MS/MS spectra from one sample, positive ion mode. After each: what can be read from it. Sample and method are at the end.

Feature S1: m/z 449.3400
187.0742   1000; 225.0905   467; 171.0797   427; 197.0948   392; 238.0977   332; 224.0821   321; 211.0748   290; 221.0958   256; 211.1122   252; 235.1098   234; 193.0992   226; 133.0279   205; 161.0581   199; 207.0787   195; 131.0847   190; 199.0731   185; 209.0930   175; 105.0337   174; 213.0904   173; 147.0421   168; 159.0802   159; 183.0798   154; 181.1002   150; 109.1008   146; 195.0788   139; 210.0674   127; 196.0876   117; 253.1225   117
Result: Likely formula C31H44O2 ([M+H]+, ion C31H45O2+). Class: Prenol lipids. Retention 22.0 min.
Possible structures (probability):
Phytonadione epoxide, (E,2S,3R)-, CC(=CCC12OC1(C)C(=O)c1ccccc1C2=O)CCCC(C)CCCC(C)CCCC(C)C as [M+H-H2O]+, p=0.09
CC(C=CCC(C)CCCC(C)CCCC(C)C)=CC=C1C(=O)c2ccccc2C(=O)C1C as [M+H]+ (in silico), p=0.06
C#CC(C)(CCCC(C)CCCC(C)CCCC(C)C)C1=C(C)C(=O)c2ccccc2C1=O as [M+H]+, p=0.03
other, p=0.82
Annotated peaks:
253.1225: C17H17O2+
235.1098: C17H15O+
225.0905: C15H13O2+
221.0958: C16H13O+
213.0904: C14H13O2+
211.1122: C15H15O+
211.0748: C14H11O2+
207.0787: C15H11O+
199.0731: C13H11O2+
197.0948: C14H13O+
195.0788: C14H11O+
193.0992: C15H13+
187.0742: C12H11O2+
183.0798: C13H11O+
181.1002: C14H13+
171.0797: C12H11O+
161.0581: C10H9O2+
159.0802: C11H11O+
147.0421: C9H7O2+
133.0279: C8H5O2+
131.0847: C10H11+
109.1008: C8H13+
105.0337: C7H5O+

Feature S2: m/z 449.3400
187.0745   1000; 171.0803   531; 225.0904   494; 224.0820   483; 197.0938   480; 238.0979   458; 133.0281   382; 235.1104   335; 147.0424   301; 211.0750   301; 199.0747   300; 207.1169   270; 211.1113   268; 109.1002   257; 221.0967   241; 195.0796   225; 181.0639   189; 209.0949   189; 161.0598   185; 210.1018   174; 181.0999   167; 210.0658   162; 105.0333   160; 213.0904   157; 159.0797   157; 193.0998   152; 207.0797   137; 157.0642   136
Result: Likely formula C31H44O2 ([M+H]+, ion C31H45O2+). Class: Prenol lipids. Retention 22.1 min.
Possible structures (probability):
CC(=CCC1=C(C)C(=O)c2ccccc2C1=O)CCC=C(C)CCCC(C)CCCC(C)C as [M+H]+, p=0.27
Phytonadione epoxide, (E,2S,3R)-, CC(=CCC12OC1(C)C(=O)c1ccccc1C2=O)CCCC(C)CCCC(C)CCCC(C)C as [M+H-H2O]+, p=0.09
other, p=0.64
Annotated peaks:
235.1104: C17H15O+
225.0904: C15H13O2+
221.0967: C16H13O+
213.0904: C14H13O2+
211.1113: C15H15O+
211.0750: C14H11O2+
209.0949: C15H13O+
207.1169: C16H15+
207.0797: C15H11O+
199.0747: C13H11O2+
197.0938: C14H13O+
195.0796: C14H11O+
193.0998: C15H13+
187.0745: C12H11O2+
181.0999: C14H13+
181.0639: C13H9O+
171.0803: C12H11O+
161.0598: C10H9O2+
159.0797: C11H11O+
157.0642: C11H9O+
147.0424: C9H7O2+
133.0281: C8H5O2+
109.1002: C8H13+
105.0333: C7H5O+

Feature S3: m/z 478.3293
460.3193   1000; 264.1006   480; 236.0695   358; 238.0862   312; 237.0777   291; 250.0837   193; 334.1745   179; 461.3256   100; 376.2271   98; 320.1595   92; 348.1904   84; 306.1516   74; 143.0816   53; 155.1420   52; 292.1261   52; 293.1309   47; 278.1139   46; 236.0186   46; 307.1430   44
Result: Likely formula C31H43NO3 ([M+H]+, ion C31H44NO3+). Retention 22.1 min.
Annotated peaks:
460.3193: C31H42NO2+ (loss of H2O)
376.2271: C25H30NO2+
278.1139: C18H16NO2+
264.1006: C17H14NO2+
250.0837: C16H12NO2+
238.0862: C15H12NO2+
236.0695: C15H10NO2+
155.1420: C10H19O+

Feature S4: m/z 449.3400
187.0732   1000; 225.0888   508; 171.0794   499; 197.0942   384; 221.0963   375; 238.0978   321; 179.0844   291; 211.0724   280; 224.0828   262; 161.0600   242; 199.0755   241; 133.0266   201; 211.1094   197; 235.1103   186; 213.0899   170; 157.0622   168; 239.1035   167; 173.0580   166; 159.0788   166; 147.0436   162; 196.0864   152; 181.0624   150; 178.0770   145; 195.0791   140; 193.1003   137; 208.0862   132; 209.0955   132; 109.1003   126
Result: Likely formula C31H44O2 ([M+H]+, ion C31H45O2+). Class: Prenol lipids. Retention 22.2 min.
Possible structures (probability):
Phytonadione epoxide, (E,2S,3R)-, CC(=CCC12OC1(C)C(=O)c1ccccc1C2=O)CCCC(C)CCCC(C)CCCC(C)C as [M+H-H2O]+, p=0.09
CC(C=CCC(C)CCCC(C)CCCC(C)C)=CC=C1C(=O)c2ccccc2C(=O)C1C as [M+H]+ (in silico), p=0.06
C#CC(C)(CCCC(C)CCCC(C)CCCC(C)C)C1=C(C)C(=O)c2ccccc2C1=O as [M+H]+, p=0.03
other, p=0.82
Annotated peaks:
239.1035: C16H15O2+
235.1103: C17H15O+
225.0888: C15H13O2+
221.0963: C16H13O+
213.0899: C14H13O2+
211.1094: C15H15O+
211.0724: C14H11O2+
209.0955: C15H13O+
199.0755: C13H11O2+
197.0942: C14H13O+
195.0791: C14H11O+
193.1003: C15H13+
187.0732: C12H11O2+
181.0624: C13H9O+
179.0844: C14H11+
173.0580: C11H9O2+
171.0794: C12H11O+
161.0600: C10H9O2+
159.0788: C11H11O+
147.0436: C9H7O2+
133.0266: C8H5O2+
109.1003: C8H13+

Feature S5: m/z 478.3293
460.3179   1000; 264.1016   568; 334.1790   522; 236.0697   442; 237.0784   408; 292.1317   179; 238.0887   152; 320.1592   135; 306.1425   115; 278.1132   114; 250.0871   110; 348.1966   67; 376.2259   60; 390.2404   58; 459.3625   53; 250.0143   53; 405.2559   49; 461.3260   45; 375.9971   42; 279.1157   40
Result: Likely formula C31H43NO3 ([M+H]+, ion C31H44NO3+). Retention 22.2 min.
Annotated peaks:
460.3179: C31H42NO2+ (loss of H2O)
390.2404: C26H32NO2+ (loss of C5H12O)
376.2259: C25H30NO2+
348.1966: C23H26NO2+
334.1790: C22H24NO2+
292.1317: C19H18NO2+
264.1016: C17H14NO2+
250.0871: C16H12NO2+
236.0697: C15H10NO2+

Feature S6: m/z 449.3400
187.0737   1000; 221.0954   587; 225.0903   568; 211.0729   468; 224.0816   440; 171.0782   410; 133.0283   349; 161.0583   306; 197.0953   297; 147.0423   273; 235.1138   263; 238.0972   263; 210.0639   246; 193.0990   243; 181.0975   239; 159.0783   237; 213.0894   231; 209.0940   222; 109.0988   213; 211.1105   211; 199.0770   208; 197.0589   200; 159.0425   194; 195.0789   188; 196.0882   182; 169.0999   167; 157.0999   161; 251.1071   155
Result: Likely formula C31H44O2 ([M+H]+, ion C31H45O2+). Retention 22.3 min.
Possible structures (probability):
CC(=CCC1=C(C)C(=O)c2ccccc2C1=O)CCC=C(C)CCCC(C)CCCC(C)C as [M+H]+, p=0.27
Phytonadione epoxide, (E,2S,3R)-, CC(=CCC12OC1(C)C(=O)c1ccccc1C2=O)CCCC(C)CCCC(C)CCCC(C)C as [M+H-H2O]+, p=0.09
other, p=0.64
Annotated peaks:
251.1071: C17H15O2+
225.0903: C15H13O2+
221.0954: C16H13O+
213.0894: C14H13O2+
211.1105: C15H15O+
211.0729: C14H11O2+
209.0940: C15H13O+
197.0953: C14H13O+
197.0589: C13H9O2+
195.0789: C14H11O+
193.0990: C15H13+
187.0737: C12H11O2+
171.0782: C12H11O+
169.0999: C13H13+
161.0583: C10H9O2+
159.0783: C11H11O+
159.0425: C10H7O2+
157.0999: C12H13+
147.0423: C9H7O2+
133.0283: C8H5O2+

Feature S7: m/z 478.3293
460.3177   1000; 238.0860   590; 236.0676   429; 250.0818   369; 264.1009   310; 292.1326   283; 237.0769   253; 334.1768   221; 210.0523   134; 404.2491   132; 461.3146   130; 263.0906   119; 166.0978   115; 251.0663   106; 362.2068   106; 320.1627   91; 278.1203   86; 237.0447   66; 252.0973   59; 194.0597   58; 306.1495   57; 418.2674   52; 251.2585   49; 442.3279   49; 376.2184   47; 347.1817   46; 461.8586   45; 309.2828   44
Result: Likely formula C31H43NO3 ([M+H]+, ion C31H44NO3+). Retention 22.3 min.
Annotated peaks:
460.3177: C31H42NO2+ (loss of H2O)
362.2068: C24H28NO2+
334.1768: C22H24NO2+
320.1627: C21H22NO2+
306.1495: C20H20NO2+
292.1326: C19H18NO2+
264.1009: C17H14NO2+
238.0860: C15H12NO2+
236.0676: C15H10NO2+
210.0523: C13H8NO2+
194.0597: C13H8NO+

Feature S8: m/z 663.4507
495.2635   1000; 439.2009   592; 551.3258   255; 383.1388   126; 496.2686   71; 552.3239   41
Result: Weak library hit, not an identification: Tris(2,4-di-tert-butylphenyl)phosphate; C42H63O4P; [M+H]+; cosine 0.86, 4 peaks. Retention 22.4 min.

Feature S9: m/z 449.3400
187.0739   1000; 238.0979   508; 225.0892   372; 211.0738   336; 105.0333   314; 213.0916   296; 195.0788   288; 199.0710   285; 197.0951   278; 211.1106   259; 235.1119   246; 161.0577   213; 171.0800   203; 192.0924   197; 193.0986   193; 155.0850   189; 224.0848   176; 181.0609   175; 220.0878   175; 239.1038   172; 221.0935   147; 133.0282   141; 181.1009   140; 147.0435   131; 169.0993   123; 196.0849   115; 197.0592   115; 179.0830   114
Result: Likely formula C31H44O2 ([M+H]+, ion C31H45O2+). Retention 22.4 min.
Possible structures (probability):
CC(=CCC1=C(C)C(=O)c2ccccc2C1=O)CCC=C(C)CCCC(C)CCCC(C)C as [M+H]+, p=0.27
Phytonadione epoxide, (E,2S,3R)-, CC(=CCC12OC1(C)C(=O)c1ccccc1C2=O)CCCC(C)CCCC(C)CCCC(C)C as [M+H-H2O]+, p=0.09
other, p=0.64
Annotated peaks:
235.1119: C17H15O+
225.0892: C15H13O2+
221.0935: C16H13O+
213.0916: C14H13O2+
211.1106: C15H15O+
211.0738: C14H11O2+
197.0951: C14H13O+
197.0592: C13H9O2+
195.0788: C14H11O+
193.0986: C15H13+
187.0739: C12H11O2+
181.1009: C14H13+
179.0830: C14H11+
171.0800: C12H11O+
169.0993: C13H13+
161.0577: C10H9O2+
155.0850: C12H11+
147.0435: C9H7O2+
133.0282: C8H5O2+
105.0333: C7H5O+

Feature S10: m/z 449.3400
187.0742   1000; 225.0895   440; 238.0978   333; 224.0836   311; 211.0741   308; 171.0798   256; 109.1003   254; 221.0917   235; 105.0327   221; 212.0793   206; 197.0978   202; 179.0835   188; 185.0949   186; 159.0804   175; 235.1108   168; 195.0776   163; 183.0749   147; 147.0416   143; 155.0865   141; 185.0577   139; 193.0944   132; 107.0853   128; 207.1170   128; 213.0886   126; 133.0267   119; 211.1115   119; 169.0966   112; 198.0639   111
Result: Likely formula C31H44O2 ([M+H]+, ion C31H45O2+). Class: Prenol lipids. Retention 22.5 min.
Possible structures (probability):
CC(=CCC1=C(C)C(=O)c2ccccc2C1=O)CCC=C(C)CCCC(C)CCCC(C)C as [M+H]+, p=0.27
Phytonadione epoxide, (E,2S,3R)-, CC(=CCC12OC1(C)C(=O)c1ccccc1C2=O)CCCC(C)CCCC(C)CCCC(C)C as [M+H-H2O]+, p=0.09
other, p=0.64
Annotated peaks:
235.1108: C17H15O+
225.0895: C15H13O2+
213.0886: C14H13O2+
211.1115: C15H15O+
211.0741: C14H11O2+
207.1170: C16H15+
187.0742: C12H11O2+
185.0949: C13H13O+
185.0577: C12H9O2+
179.0835: C14H11+
171.0798: C12H11O+
159.0804: C11H11O+
133.0267: C8H5O2+
109.1003: C8H13+
107.0853: C8H11+
105.0327: C7H5O+

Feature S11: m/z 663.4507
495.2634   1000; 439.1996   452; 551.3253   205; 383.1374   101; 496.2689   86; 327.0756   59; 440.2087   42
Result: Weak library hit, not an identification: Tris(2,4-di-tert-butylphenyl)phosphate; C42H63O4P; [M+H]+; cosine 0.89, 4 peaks. Retention 22.5 min.

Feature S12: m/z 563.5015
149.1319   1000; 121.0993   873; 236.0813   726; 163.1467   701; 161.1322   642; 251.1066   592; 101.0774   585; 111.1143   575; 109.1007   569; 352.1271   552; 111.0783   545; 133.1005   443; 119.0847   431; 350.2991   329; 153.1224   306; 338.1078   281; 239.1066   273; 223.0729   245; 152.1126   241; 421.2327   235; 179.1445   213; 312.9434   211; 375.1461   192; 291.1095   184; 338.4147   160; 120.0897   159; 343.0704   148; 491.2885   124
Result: Tentative composition C36H67O4+. A better scan would help confirm this. Retention 22.6 min.

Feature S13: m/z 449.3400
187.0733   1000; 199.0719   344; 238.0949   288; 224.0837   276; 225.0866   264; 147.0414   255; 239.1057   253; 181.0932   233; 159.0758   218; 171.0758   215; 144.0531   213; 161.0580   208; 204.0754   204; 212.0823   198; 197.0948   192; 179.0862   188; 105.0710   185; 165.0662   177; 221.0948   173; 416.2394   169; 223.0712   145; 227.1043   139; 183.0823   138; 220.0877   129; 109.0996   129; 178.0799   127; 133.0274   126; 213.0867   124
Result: Ion formula C31H45O2+; adduct and structure open. A better scan would help confirm this. Much of the strong signal is not assigned to this ion. Retention 22.6 min.

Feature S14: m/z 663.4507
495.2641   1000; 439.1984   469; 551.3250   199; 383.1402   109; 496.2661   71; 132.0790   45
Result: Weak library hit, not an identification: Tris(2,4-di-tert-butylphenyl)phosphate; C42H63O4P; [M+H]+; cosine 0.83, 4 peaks. Retention 22.7 min.

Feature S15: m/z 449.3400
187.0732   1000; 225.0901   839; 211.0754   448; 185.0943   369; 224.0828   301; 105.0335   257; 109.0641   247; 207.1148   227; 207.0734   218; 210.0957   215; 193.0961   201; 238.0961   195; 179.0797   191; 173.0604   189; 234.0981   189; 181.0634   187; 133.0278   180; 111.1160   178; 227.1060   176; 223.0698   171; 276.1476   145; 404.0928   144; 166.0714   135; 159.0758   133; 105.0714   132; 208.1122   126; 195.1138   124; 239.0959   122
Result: Likely formula C31H44O2 ([M+H]+, ion C31H45O2+). Class: Prenol lipids. A better scan would help confirm this. Retention 22.7 min.
Possible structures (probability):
CC(=CCC1=C(C)C(=O)c2ccccc2C1=O)CCC=C(C)CCCC(C)CCCC(C)C as [M+H]+, p=0.22
Phytonadione epoxide, (E,2S,3R)-, CC(=CCC12OC1(C)C(=O)c1ccccc1C2=O)CCCC(C)CCCC(C)CCCC(C)C as [M+H-H2O]+, p=0.07
other, p=0.71
Annotated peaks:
227.1060: C15H15O2+
225.0901: C15H13O2+
211.0754: C14H11O2+
207.1148: C16H15+
187.0732: C12H11O2+
185.0943: C13H13O+
181.0634: C13H9O+
133.0278: C8H5O2+
111.1160: C8H15+
109.0641: C7H9O+
105.0335: C7H5O+

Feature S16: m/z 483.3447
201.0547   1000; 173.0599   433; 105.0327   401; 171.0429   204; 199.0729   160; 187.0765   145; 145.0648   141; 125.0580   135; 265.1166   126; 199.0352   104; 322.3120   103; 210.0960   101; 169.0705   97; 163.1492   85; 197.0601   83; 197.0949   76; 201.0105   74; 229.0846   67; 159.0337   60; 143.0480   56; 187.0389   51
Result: Tentative composition C31H47O4+. A better scan would help confirm this. Retention 22.7 min.
Annotated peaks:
229.0846: C14H13O3+
201.0547: C12H9O3+
199.0729: C13H11O2+
197.0949: C14H13O+
197.0601: C13H9O2+
187.0389: C11H7O3+
173.0599: C11H9O2+
171.0429: C11H7O2+
145.0648: C10H9O+
143.0480: C10H7O+
125.0580: C7H9O2+
105.0327: C7H5O+

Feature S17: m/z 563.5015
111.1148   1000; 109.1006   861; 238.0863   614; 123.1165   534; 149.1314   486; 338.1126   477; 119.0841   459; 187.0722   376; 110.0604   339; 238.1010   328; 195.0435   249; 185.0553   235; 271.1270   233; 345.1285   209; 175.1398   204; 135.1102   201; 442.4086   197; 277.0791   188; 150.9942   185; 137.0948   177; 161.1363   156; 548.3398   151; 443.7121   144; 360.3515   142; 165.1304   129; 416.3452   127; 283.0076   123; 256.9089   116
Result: By mass alone: 123.1165 C9H15+, 110.0604 C6H8NO+, 109.1006 C8H13+. Retention 22.7 min.

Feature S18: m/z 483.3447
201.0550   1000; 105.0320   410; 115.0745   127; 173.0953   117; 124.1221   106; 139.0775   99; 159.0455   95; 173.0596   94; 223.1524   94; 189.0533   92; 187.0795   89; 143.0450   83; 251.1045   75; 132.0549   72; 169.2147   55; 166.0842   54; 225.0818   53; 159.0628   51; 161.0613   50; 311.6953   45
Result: Tentative composition C31H47O4+. A better scan would help confirm this. Retention 22.8 min.
Annotated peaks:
251.1045: C17H15O2+
201.0550: C12H9O3+
189.0533: C11H9O3+
173.0953: C12H13O+
173.0596: C11H9O2+
115.0745: C6H11O2+
105.0320: C7H5O+

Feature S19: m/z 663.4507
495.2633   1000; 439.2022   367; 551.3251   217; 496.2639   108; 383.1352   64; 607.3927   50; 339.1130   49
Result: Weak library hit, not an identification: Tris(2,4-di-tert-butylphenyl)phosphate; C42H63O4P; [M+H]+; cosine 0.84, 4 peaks. Retention 22.8 min.

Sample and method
Study organism: Environmental
Instrument: Agilent 6545 LC/Q-TOF
Study design: Ex vivo communities derived from human microbiome samples were incubated with a range of drugs to study microbial drug metabolism. Runs cover drug incubations in several donor communities and in GAM medium with each drug.
Run details: medium: GAM medium; treatment: Dantrolene
Study: Drug metabolism by the human gut microbiome
Keywords: Human microbiome, drug metabolism
